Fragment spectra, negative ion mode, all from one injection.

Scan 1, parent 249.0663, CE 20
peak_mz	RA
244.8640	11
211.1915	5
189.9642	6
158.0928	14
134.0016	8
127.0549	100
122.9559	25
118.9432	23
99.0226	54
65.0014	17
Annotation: Tentative formulas, best first: C13H14O3P- (score 0.22, explains 55%). RT 1081 s.

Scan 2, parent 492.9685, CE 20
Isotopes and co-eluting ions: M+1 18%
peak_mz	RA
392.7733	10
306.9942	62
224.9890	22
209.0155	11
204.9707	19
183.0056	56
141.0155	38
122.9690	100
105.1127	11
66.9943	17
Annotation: No confident match or formula. RT 1080 s.

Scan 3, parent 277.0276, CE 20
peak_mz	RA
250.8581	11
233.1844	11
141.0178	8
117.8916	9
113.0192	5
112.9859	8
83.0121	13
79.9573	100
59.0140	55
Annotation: Tentative formulas, best first: C12H9N2O4S- (score 0.25, explains 62%). The spectrum may be mixed. RT 808 s.

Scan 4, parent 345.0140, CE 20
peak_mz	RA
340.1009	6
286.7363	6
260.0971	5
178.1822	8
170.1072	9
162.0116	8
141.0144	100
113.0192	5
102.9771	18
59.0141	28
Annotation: Likely salt cluster ion: C8H13O9Na4-. Confidence 0.91. RT 1024 s.

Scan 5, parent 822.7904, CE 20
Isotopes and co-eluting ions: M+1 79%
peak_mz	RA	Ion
777.2568	10
763.7761	15
763.4743	7
762.7691	100	C50H100NO3-
658.8915	7
437.2232	7
375.9693	9
213.9298	9
141.0173	8	C6H5O4-
59.0132	29	C2H3O2-
Annotation: Ion formula probably C52H104NO5-. Likely class: Sphingolipids. Confidence 0.78. RT 857 s.

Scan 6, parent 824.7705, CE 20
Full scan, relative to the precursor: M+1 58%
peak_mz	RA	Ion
764.7461	100	C49H98NO4-
692.9490	11
652.5653	10
402.9924	10
337.2343	17	C20H33O4-
319.0131	14
213.8862	9
146.9637	9
143.9880	10
58.0293	10	C2H4NO-
Annotation: Probably Cer 49:0;O3, C49H99NO4, as [M+CH3COO]-. Confidence 0.74. RT 813 s.

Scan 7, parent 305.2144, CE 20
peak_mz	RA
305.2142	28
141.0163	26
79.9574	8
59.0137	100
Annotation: Tentative formulas, best first: C19H29O3- (score 0.41, explains 52%); C16H33O3S- (score 0.10, explains 64%). The spectrum may be mixed. RT 892 s.

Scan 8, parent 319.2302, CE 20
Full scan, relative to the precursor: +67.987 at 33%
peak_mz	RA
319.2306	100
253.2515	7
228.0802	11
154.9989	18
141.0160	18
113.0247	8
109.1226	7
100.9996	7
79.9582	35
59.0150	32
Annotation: No confident match or formula. RT 924 s.

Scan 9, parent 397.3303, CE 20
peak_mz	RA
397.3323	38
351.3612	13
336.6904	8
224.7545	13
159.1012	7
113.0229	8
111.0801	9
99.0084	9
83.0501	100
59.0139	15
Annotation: Tentative formulas, best first: C24H45O4- (score 0.48, explains 52%). RT 851 s.

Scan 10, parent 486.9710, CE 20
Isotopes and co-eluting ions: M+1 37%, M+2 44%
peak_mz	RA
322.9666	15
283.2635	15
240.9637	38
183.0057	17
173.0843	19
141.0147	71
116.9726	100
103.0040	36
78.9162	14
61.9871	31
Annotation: Likely inorganic or metal-containing ion. Confidence 0.65. RT 1042 s.

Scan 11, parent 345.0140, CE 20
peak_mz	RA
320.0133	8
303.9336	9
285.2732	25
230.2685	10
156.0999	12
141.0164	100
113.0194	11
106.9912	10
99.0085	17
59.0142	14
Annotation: Likely salt cluster ion: C8H13O9Na4-. A better scan would help confirm this. Confidence 0.89. RT 1063 s.

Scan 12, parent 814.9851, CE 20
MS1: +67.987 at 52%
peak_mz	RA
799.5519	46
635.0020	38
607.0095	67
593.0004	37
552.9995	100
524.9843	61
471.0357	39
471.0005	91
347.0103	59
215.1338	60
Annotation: Unassigned. RT 1025 s.

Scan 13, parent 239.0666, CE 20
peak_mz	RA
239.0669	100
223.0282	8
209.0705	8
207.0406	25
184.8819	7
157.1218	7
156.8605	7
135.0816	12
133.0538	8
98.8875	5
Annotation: Mass differences fit CH4O to 207.0406. Tentative formulas, best first: C10H11N2O5- (score 0.44, explains 47%). RT 831 s.

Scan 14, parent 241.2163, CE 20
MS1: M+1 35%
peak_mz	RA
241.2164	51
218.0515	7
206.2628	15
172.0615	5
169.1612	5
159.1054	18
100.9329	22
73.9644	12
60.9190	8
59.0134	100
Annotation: Tentative formulas, best first: C15H29O2- (score 0.24, explains 31%). RT 828 s.

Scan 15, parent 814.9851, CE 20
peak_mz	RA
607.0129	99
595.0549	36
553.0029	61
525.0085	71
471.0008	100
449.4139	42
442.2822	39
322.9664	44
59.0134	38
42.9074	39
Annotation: No annotation. RT 1069 s.

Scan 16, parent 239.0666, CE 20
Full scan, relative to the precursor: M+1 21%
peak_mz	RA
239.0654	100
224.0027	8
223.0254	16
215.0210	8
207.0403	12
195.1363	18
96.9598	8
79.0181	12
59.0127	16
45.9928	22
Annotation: Mass differences fit CH4O to 207.0403. RT 908 s.

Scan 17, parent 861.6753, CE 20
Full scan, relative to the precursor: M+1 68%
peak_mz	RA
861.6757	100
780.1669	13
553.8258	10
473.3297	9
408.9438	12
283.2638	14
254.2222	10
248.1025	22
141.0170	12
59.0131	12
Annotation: No annotation. RT 797 s.

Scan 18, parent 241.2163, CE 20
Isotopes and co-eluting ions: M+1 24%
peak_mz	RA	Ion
241.2183	100	C15H29O2- precursor
213.1959	6
210.1567	3
197.1902	23	C13H25O-
185.9275	3
183.1376	16	C11H19O2-
118.9428	8
92.8622	7
59.0141	63	C2H3O2-
Annotation: Ion formula probably C15H29O2-. Confidence 0.59. RT 1022 s.
Chance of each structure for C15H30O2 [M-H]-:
- Tridecyl acetate, CCCCCCCCCCCCCOC(C)=O: 16%
- other: 84%

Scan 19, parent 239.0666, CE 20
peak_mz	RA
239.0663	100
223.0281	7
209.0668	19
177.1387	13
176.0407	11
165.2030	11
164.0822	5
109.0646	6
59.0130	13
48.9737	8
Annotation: Unassigned. RT 887 s.

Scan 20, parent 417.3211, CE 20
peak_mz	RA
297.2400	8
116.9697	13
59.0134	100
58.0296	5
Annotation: Tentative formulas, best first: C23H45O6- (score 0.73, explains 62%). Assuming C23H45O6-: peaks explained: 297.2400 C18H33O3-, 59.0134 C2H3O2-. RT 1076 s.

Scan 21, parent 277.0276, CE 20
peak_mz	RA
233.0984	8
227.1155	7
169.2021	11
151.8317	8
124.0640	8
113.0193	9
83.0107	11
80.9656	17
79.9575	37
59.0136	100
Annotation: Tentative formulas, best first: C12H9N2O4S- (score 0.26, explains 57%). The spectrum may be mixed. RT 993 s.

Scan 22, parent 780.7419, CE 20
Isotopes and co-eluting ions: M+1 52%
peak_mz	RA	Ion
721.7199	26
720.7219	73	C47H94NO3-
650.9945	5
572.9858	6
437.2088	6
312.1668	5
141.0140	7
76.8877	6
61.9883	100
59.0130	13	C2H3O2-
Annotation: Ion formula probably C49H98NO5-. Confidence 0.57. RT 812 s.

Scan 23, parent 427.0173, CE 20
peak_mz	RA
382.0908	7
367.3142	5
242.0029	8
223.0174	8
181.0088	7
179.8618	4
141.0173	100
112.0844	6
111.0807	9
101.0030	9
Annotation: Likely salt cluster ion: C10H16O11Na5-. Confidence 0.88. RT 812 s.

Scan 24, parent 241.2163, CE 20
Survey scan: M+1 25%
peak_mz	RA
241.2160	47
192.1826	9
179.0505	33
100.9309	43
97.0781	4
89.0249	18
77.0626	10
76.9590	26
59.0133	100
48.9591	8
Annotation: Unknown. RT 873 s.

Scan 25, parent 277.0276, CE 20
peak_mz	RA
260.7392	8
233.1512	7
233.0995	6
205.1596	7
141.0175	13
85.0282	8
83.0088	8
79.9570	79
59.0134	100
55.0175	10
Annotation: Tentative formulas, best first: C12H9N2O4S- (score 0.28, explains 60%). The spectrum may be mixed. RT 965 s.

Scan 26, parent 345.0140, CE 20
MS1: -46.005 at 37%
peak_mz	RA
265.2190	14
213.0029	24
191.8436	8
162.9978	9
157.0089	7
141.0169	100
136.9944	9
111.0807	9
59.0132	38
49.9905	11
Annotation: Tentative formulas, best first: C10H9N4O8S- (score 0.19, explains 61%). RT 950 s.

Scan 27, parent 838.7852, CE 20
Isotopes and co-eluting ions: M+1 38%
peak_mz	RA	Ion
794.9891	9
780.0009	7
779.7583	10
778.7629	100	C50H100NO4-
511.0529	7
499.6924	8
396.8931	7
347.0122	13
329.8786	8
141.0178	8	C6H5O4-
Annotation: Probably Cer 50:0;O3, C50H101NO4, as [M+CH3COO]-. Confidence 0.74. RT 825 s.

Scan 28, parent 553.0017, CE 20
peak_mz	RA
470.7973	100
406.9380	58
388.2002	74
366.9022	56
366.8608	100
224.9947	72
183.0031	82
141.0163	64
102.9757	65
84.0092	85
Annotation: Not annotated. RT 1082 s.

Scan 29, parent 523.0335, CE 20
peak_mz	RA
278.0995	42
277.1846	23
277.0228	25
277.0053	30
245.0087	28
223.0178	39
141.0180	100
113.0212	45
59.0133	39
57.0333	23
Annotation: Unassigned. The spectrum may be mixed. RT 843 s.

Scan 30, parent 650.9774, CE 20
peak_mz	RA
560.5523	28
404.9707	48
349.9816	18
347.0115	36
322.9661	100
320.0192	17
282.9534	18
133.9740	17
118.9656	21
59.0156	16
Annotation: Not annotated. RT 976 s.

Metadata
Organism listed for the study: Mesocricetus auratus
Instrument: Agilent 6545 QTOF
This injection: chromatography: Reversed phase; Agilent InfinityLab Poroshell 120 EC-C18 (100 x 3mm,2.7um); material: Brain
Data set: Advanced Lipidomics Using UHPLC-ESI-QTOF-MS/MS Reveals Novel Lipids in Hibernating Syrian Hamsters
Accession: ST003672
